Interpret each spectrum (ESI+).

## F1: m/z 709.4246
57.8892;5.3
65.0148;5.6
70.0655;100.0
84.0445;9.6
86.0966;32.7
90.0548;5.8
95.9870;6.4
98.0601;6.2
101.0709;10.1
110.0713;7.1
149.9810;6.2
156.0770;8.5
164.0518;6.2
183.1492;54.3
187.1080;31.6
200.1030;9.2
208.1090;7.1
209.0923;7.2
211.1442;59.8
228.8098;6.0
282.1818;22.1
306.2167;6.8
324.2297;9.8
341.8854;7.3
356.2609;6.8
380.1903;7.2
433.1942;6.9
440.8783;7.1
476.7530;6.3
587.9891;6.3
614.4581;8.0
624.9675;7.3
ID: Small ions: 156.0770 C6H10N3O2+, 110.0713 C5H8N3+, 101.0709 C4H9N2O+, 98.0601 C5H8NO+, 90.0548 C3H8NO2+, 86.0966 C5H12N+, 84.0445 C4H6NO+, 70.0655 C4H8N+. Commonly read as 86.0966 (leucine or isoleucine immonium), 70.0655 (proline immonium), though other structures fit. No confident formula. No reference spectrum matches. RT = 138 s

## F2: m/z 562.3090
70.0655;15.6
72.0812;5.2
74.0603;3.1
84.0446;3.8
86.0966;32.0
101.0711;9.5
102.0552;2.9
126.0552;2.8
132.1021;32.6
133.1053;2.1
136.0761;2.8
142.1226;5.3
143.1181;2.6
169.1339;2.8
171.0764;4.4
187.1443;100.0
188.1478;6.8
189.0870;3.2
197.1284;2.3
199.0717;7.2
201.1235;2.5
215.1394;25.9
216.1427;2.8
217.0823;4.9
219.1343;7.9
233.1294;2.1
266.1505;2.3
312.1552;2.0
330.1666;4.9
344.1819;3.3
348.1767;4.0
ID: Small ions: 142.1226 C8H16NO+, 132.1021 C6H14NO2+, 101.0711 C4H9N2O+, 86.0966 C5H12N+, 72.0812 C4H10N+, 70.0655 C4H8N+. Commonly read as 86.0966 (leucine or isoleucine immonium), 70.0655 (proline immonium), though other structures fit. Formula candidates: C24H44N5O10+ (96% of fragment height). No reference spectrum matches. RT = 141 s

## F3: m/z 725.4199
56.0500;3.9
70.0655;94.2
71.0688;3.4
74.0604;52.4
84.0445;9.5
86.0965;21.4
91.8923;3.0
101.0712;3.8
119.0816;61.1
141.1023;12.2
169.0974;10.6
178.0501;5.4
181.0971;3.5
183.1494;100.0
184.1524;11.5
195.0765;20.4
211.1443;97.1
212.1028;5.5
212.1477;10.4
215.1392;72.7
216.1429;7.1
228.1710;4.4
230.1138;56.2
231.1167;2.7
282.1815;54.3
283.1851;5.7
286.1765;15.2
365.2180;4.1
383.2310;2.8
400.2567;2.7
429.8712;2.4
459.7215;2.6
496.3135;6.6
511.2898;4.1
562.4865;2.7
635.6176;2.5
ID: Small ions: 169.0974 C8H13N2O2+, 141.1023 C7H13N2O+, 119.0816 C4H11N2O2+, 86.0965 C5H12N+, 84.0445 C4H6NO+, 74.0604 C3H8NO+, 70.0655 C4H8N+. Commonly read as 86.0965 (leucine or isoleucine immonium), 70.0655 (proline immonium), though other structures fit. No confident formula. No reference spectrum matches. RT = 143 s

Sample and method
Organism or sample type: Homo sapiens
Instrument: Q Exactive
Run details: material: human milk
Repository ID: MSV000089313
